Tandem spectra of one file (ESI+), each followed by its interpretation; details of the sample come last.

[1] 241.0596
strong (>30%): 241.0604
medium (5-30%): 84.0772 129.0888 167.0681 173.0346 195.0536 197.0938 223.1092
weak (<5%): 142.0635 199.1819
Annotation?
Tentative composition C13H9N2O3+. This scan alone may not settle the call. Retention time: 107 s.

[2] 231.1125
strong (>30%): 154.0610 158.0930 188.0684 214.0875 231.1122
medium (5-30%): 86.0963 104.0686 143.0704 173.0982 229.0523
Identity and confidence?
Likely formula C13H14N2O2 ([M+H]+, ion C13H15N2O2+). Some main peaks are unassigned, so the spectrum may be mixed. Retention time: 100 s.

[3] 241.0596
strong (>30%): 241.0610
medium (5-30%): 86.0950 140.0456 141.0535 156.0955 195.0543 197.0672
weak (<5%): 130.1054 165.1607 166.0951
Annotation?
Tentative composition C13H9N2O3+. This scan alone may not settle the call. Retention time: 108 s.

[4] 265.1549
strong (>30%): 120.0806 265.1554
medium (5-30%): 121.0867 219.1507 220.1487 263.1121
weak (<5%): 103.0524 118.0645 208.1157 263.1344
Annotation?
Small ions: 120.0806 C8H10N+. Tentative formulas, best first: C14H21N2O3+, score 0.55. Top candidate: [M+H]+ of C14H20N2O3. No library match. Retention time: 92 s.

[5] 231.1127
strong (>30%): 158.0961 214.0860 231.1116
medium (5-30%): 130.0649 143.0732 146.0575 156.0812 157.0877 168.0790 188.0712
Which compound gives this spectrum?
Likely Tetrahydroharman-3-carboxylic acid, CC1NC(C(=O)O)Cc2c1[nH]c1ccccc21 (C13H14N2O2, [M+H]+). Class: Harmala alkaloids. This scan alone may not settle the call. (p = 0.80). Retention time: 101 s.
Peaks: 130.0649 = C9H8N+ indolylmethyl (quinolinium); 143.0732 = C10H9N+•; 156.0812 = C11H10N+; 158.0961 = C11H12N+; 214.0860 = C13H12NO2+; 231.1116 = C13H15N2O2+ (precursor)
Ranked candidates for C13H14N2O2 [M+H]+: Tetrahydroharman-3-carboxylic acid, CC1NC(C(=O)O)Cc2c1[nH]c1ccccc21, p=0.80; something else, p=0.20

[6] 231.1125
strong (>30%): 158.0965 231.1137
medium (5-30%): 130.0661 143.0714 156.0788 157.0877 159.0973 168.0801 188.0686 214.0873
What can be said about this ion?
Likely Tetrahydroharman-3-carboxylic acid, CC1NC(C(=O)O)Cc2c1[nH]c1ccccc21 (C13H14N2O2, [M+H]+). This scan alone may not settle the call. (p = 0.80). Retention time: 104 s.
Peaks: 157.0877 = C11H11N+•; 158.0965 = C11H12N+; 168.0801 = C12H10N+; 231.1137 = C13H15N2O2+ (precursor)
Ranked candidates for C13H14N2O2 [M+H]+: Tetrahydroharman-3-carboxylic acid, CC1NC(C(=O)O)Cc2c1[nH]c1ccccc21, p=0.80; something else, p=0.20

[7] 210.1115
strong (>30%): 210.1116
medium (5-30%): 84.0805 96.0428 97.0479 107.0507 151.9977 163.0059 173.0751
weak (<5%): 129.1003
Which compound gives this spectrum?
Tentative composition C11H16NO3+. This scan alone may not settle the call. Retention time: 85 s.

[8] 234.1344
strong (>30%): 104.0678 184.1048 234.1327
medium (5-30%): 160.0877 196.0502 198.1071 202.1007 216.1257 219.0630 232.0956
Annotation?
Tentative composition C10H20NO5+. This scan alone may not settle the call. Retention time: 98 s.

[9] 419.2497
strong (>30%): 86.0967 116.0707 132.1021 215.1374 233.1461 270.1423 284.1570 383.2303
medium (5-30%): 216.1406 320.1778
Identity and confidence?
The ion is C18H35N4O7+. This scan alone may not settle the call. Retention time: 102 s.

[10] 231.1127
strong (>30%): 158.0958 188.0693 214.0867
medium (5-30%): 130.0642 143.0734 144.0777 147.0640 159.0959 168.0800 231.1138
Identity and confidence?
Tentatively Tetrahydroharman-3-carboxylic acid, CC1NC(C(=O)O)Cc2c1[nH]c1ccccc21 (C13H14N2O2, [M+H]+). Class: Harmala alkaloids. This scan alone may not settle the call. (p = 0.68). Retention time: 106 s.
Peaks: 130.0642 = C9H8N+; 143.0734 = C10H9N+•; 158.0958 = C11H12N+; 168.0800 = C12H10N+; 188.0693 = C11H10NO2+; 231.1138 = C13H15N2O2+ (precursor)
Ranked candidates for C13H14N2O2 [M+H]+: Tetrahydroharman-3-carboxylic acid, CC1NC(C(=O)O)Cc2c1[nH]c1ccccc21, p=0.68; CC1c2c([nH]c3ccccc23)CNC1C(=O)O, p=0.03; something else, p=0.29

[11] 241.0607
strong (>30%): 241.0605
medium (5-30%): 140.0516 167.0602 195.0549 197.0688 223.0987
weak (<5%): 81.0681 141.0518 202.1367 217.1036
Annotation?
Likely formula C13H8N2O3 ([M+H]+, ion C13H9N2O3+). Retention time: 108 s.

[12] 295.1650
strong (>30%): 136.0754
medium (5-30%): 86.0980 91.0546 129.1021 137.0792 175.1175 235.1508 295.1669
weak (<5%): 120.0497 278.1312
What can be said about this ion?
Likely formula C15H22N2O4 ([M+H]+, ion C15H23N2O4+). Class: Carboxylic acids and derivatives. This scan alone may not settle the call. (p = 0.89). Retention time: 110 s.
Peaks: 91.0546 = C7H7+; 129.1021 = C6H13N2O+; 136.0754 = C8H10NO+; 295.1669 = C15H23N2O4+ (precursor)

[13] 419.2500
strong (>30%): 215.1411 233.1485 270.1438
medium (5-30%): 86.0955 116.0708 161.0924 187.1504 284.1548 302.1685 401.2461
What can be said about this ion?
Likely formula C18H34N4O7 ([M+H]+, ion C18H35N4O7+). Class: Polypeptides. This scan alone may not settle the call. (p = 0.93). Retention time: 102 s.
Peaks: 86.0955 = C5H12N+; 116.0708 = C5H10NO2+; 161.0924 = C6H13N2O3+; 215.1411 = C13H17N3+•; 233.1485 = C10H21N2O4+; 270.1438 = C12H20N3O4+
Ranked candidates for C18H34N4O7 [M+H]+: CC(C)CC(NC(=O)C(NC(=O)C(CO)NC(=O)C(N)C(C)C)C(C)O)C(=O)O (in silico), p=0.06; CCC(C)C(NC(=O)C(NC(=O)C(CO)NC(=O)C(N)C(C)C)C(C)O)C(=O)O (in silico), p=0.05; something else, p=0.89

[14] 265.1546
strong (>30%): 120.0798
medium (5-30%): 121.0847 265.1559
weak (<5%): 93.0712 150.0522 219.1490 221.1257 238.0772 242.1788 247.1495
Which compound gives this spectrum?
Likely formula C14H20N2O3 ([M+H]+, ion C14H21N2O3+). This scan alone may not settle the call. (p = 0.72). Retention time: 91 s.
Peaks: 120.0798 = C8H10N+; 265.1559 = C14H21N2O3+ (precursor)

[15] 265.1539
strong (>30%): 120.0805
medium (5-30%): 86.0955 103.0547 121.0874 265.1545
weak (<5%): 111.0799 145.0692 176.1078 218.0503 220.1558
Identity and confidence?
[M+H]+ of C14H20N2O3; probably Phenylalanylvaline, CC(C)C(NC(=O)C(N)Cc1ccccc1)C(=O)O or a near isomer. Class: Carboxylic acids and derivatives. (p = 0.77). Retention time: 90 s.
Peaks: 86.0955 = C5H12N+; 103.0547 = C8H7+; 120.0805 = C8H10N+; 121.0874 = C8H11N+•; 265.1545 = C14H21N2O3+ (precursor)
Ranked candidates for C14H20N2O3 [M+H]+: Phenylalanylvaline, CC(C)C(NC(=O)C(N)Cc1ccccc1)C(=O)O, p=0.77; something else, p=0.23

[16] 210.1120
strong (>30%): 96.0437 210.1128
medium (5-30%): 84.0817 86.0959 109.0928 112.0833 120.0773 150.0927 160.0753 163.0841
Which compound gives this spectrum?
Likely formula C11H15NO3 ([M+H]+, ion C11H16NO3+). Retention time: 86 s.

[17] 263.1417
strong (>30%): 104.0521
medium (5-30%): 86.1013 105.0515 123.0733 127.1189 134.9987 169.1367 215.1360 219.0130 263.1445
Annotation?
Likely formula C11H22N2O3S ([M+H]+, ion C11H23N2O3S+). Class: Carboxylic acids and derivatives. (p = 0.81). Retention time: 103 s.
Peaks: 104.0521 = C4H10NS+; 263.1445 = C11H23N2O3S+ (precursor)
Ranked candidates for C11H22N2O3S [M+H]+: Met-Leu, CSCCC(N)C(=O)NC(CC(C)C)C(=O)O, p=0.31; methionylisoleucine, CCC(C)C(NC(=O)C(N)CCSC)C(=O)O, p=0.20; something else, p=0.49

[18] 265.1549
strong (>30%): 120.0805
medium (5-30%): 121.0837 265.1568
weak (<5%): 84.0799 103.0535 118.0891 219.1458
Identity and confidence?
Likely formula C14H20N2O3 ([M+H]+, ion C14H21N2O3+). This scan alone may not settle the call. (p = 0.72). Retention time: 90 s.
Peaks: 120.0805 = C8H10N+; 265.1568 = C14H21N2O3+ (precursor)

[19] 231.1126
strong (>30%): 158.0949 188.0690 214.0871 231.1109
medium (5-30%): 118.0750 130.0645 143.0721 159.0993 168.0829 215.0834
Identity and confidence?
Likely Tetrahydroharman-3-carboxylic acid, CC1NC(C(=O)O)Cc2c1[nH]c1ccccc21 (C13H14N2O2, [M+H]+). Class: Harmala alkaloids. This scan alone may not settle the call. (p = 0.77). Retention time: 107 s.
Peaks: 130.0645 = C9H8N+ indolylmethyl (quinolinium); 143.0721 = C10H9N+•; 158.0949 = C11H12N+; 188.0690 = C11H10NO2+; 231.1109 = C13H15N2O2+ (precursor)
Ranked candidates for C13H14N2O2 [M+H]+: Tetrahydroharman-3-carboxylic acid, CC1NC(C(=O)O)Cc2c1[nH]c1ccccc21, p=0.77; something else, p=0.23

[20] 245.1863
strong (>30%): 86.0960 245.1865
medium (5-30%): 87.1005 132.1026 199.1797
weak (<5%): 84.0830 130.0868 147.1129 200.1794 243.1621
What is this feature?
Likely formula C12H24N2O3 ([M+H]+, ion C12H25N2O3+). Class: Carboxylic acids and derivatives. This scan alone may not settle the call. (p = 0.88). Retention time: 96 s.
Peaks: 86.0960 = C5H12N+; 199.1797 = C11H23N2O+; 245.1865 = C12H25N2O3+ (precursor)
Ranked candidates for C12H24N2O3 [M+H]+: Leucylleucine, CC(C)CC(N)C(=O)NC(CC(C)C)C(=O)O, p=0.24; H-Leu-Ile-OH, CCC(C)C(NC(=O)C(N)CC(C)C)C(=O)O, p=0.10; 2-(2-aminohexanoylamino)-4-methylpentanoic acid, CCCCC(N)C(=O)NC(CC(C)C)C(=O)O, p=0.07; H-Ile-Leu-OH, CCC(C)C(N)C(=O)NC(CC(C)C)C(=O)O, p=0.04; something else, p=0.55

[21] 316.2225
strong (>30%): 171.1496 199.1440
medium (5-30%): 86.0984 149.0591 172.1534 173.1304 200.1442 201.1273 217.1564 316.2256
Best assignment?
Tentative composition C15H30N3O4+. Retention time: 111 s.

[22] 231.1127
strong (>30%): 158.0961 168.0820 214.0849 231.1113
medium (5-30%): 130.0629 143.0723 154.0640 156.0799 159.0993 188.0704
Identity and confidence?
Tentatively Tetrahydroharman-3-carboxylic acid, CC1NC(C(=O)O)Cc2c1[nH]c1ccccc21 (C13H14N2O2, [M+H]+). (p = 0.68). Retention time: 105 s.
Peaks: 143.0723 = C10H9N+•; 154.0640 = C11H8N+; 156.0799 = C11H10N+; 158.0961 = C11H12N+; 188.0704 = C11H10NO2+; 214.0849 = C13H12NO2+; 231.1113 = C13H15N2O2+ (precursor)
Ranked candidates for C13H14N2O2 [M+H]+: Tetrahydroharman-3-carboxylic acid, CC1NC(C(=O)O)Cc2c1[nH]c1ccccc21, p=0.68; CC1c2c([nH]c3ccccc23)CNC1C(=O)O, p=0.04; something else, p=0.28

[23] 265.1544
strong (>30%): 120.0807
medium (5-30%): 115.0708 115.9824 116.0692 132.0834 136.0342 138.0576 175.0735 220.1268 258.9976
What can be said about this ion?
Likely formula C14H20N2O3 ([M+H]+, ion C14H21N2O3+). Class: Carboxylic acids and derivatives. (p = 0.77). Retention time: 92 s.
Peaks: 116.0692 = C5H10NO2+; 120.0807 = C8H10N+

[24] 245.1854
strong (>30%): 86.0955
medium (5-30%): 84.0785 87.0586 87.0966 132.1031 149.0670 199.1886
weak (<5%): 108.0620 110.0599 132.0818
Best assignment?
Likely formula C12H24N2O3 ([M+H]+, ion C12H25N2O3+). Class: Carboxylic acids and derivatives. This scan alone may not settle the call. (p = 0.76). Retention time: 101 s.
Peaks: 86.0955 = C5H12N+; 110.0599 = C6H8NO+
Ranked candidates for C12H24N2O3 [M+H]+: Leucylleucine, CC(C)CC(N)C(=O)NC(CC(C)C)C(=O)O, p=0.11; H-Leu-Ile-OH, CCC(C)C(NC(=O)C(N)CC(C)C)C(=O)O, p=0.05; something else, p=0.84

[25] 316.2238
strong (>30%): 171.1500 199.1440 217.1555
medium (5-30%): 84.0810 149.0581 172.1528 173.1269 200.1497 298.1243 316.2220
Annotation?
Tentative composition C15H30N3O4+. This scan alone may not settle the call. Retention time: 111 s.

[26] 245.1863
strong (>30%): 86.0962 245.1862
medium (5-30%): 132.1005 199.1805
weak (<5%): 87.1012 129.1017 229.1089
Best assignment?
The ion is C12H25N2O3+. Class: Carboxylic acids and derivatives. This scan alone may not settle the call. (p = 0.97). Retention time: 96 s.
Peaks: 86.0962 = C5H12N+; 129.1017 = C6H13N2O+; 132.1005 = C6H14NO2+; 199.1805 = C11H23N2O+; 245.1862 = C12H25N2O3+ (precursor)
Ranked candidates for C12H24N2O3 [M+H]+: Leucylleucine, CC(C)CC(N)C(=O)NC(CC(C)C)C(=O)O, p=0.09; H-Leu-Ile-OH, CCC(C)C(NC(=O)C(N)CC(C)C)C(=O)O, p=0.07; something else, p=0.84

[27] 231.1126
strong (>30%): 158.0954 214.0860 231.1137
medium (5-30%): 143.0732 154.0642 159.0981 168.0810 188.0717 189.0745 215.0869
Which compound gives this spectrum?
Mass differences fit NH3 to 214.0860. Tentative formulas, best first: C13H15N2O2+, score 0.94. Top candidate: [M+H]+ of C13H14N2O2. Under C13H15N2O2+: fragment formulas: 214.0860 C13H12NO2+, 168.0810 C12H10N+, 158.0954 C11H12N+, 154.0642 C11H8N+. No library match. Retention time: 106 s.

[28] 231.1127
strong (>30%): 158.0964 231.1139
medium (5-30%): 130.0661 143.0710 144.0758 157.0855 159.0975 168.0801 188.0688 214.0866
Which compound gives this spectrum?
Tentatively Tetrahydroharman-3-carboxylic acid, CC1NC(C(=O)O)Cc2c1[nH]c1ccccc21 (C13H14N2O2, [M+H]+). This scan alone may not settle the call. (p = 0.68). Retention time: 104 s.
Peaks: 158.0964 = C11H12N+; 168.0801 = C12H10N+; 231.1139 = C13H15N2O2+ (precursor)
Ranked candidates for C13H14N2O2 [M+H]+: Tetrahydroharman-3-carboxylic acid, CC1NC(C(=O)O)Cc2c1[nH]c1ccccc21, p=0.68; CC1c2c([nH]c3ccccc23)CNC1C(=O)O, p=0.03; something else, p=0.29

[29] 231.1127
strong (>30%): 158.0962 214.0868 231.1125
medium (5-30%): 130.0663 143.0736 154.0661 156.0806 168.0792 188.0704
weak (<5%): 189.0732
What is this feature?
Likely Tetrahydroharman-3-carboxylic acid, CC1NC(C(=O)O)Cc2c1[nH]c1ccccc21 (C13H14N2O2, [M+H]+). This scan alone may not settle the call. (p = 0.77). Retention time: 102 s.
Peaks: 156.0806 = C11H10N+; 158.0962 = C11H12N+; 168.0792 = C12H10N+; 188.0704 = C11H10NO2+; 231.1125 = C13H15N2O2+ (precursor)
Ranked candidates for C13H14N2O2 [M+H]+: Tetrahydroharman-3-carboxylic acid, CC1NC(C(=O)O)Cc2c1[nH]c1ccccc21, p=0.77; something else, p=0.23

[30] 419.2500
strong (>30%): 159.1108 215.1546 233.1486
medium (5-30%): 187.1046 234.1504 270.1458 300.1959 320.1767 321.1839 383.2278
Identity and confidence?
The ion is C18H35N4O7+. This scan alone may not settle the call. Retention time: 110 s.

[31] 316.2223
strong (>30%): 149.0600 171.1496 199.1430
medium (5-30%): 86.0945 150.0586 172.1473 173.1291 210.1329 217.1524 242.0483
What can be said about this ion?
Tentative composition C15H30N3O4+. Retention time: 110 s.

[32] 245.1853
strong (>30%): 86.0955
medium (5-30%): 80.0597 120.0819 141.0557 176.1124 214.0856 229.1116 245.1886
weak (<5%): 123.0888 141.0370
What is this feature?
Likely formula C12H24N2O3 ([M+H]+, ion C12H25N2O3+). Class: Carboxylic acids and derivatives. (p = 0.90). Retention time: 93 s.
Peaks: 86.0955 = C5H12N+
Ranked candidates for C12H24N2O3 [M+H]+: Leucylleucine, CC(C)CC(N)C(=O)NC(CC(C)C)C(=O)O, p=0.26; H-Leu-Ile-OH, CCC(C)C(NC(=O)C(N)CC(C)C)C(=O)O, p=0.12; H-Ile-Leu-OH, CCC(C)C(N)C(=O)NC(CC(C)C)C(=O)O, p=0.05; something else, p=0.57

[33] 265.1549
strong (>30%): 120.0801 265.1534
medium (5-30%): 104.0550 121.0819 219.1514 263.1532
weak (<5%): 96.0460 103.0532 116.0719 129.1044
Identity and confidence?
Likely formula C14H20N2O3 ([M+H]+, ion C14H21N2O3+). This scan alone may not settle the call. (p = 0.89). Retention time: 86 s.
Peaks: 103.0532 = C8H7+; 120.0801 = C8H10N+; 265.1534 = C14H21N2O3+ (precursor)
Ranked candidates for C14H20N2O3 [M+H]+: Phenylalanylvaline, CC(C)C(NC(=O)C(N)Cc1ccccc1)C(=O)O, p=0.16; something else, p=0.84

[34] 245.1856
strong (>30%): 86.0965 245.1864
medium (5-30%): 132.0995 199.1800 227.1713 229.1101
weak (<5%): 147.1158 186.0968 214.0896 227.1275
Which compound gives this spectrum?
Likely formula C12H24N2O3 ([M+H]+, ion C12H25N2O3+). Class: Carboxylic acids and derivatives. This scan alone may not settle the call. (p = 0.84). Retention time: 94 s.
Peaks: 86.0965 = C5H12N+; 199.1800 = C11H23N2O+; 245.1864 = C12H25N2O3+ (precursor)
Ranked candidates for C12H24N2O3 [M+H]+: Leucylleucine, CC(C)CC(N)C(=O)NC(CC(C)C)C(=O)O, p=0.24; H-Leu-Ile-OH, CCC(C)C(NC(=O)C(N)CC(C)C)C(=O)O, p=0.11; H-Ile-Leu-OH, CCC(C)C(N)C(=O)NC(CC(C)C)C(=O)O, p=0.04; something else, p=0.61

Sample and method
Organism or sample type: Homo sapiens
Acquired on: maXis
Study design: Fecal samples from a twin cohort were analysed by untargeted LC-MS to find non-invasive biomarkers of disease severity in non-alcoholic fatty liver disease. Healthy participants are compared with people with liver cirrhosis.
Clinical group: healthy
Method: reverse phase C18, ESI positive, maXis II
Extract: methanol-water (1:1)
Material: feces
Title: twin study
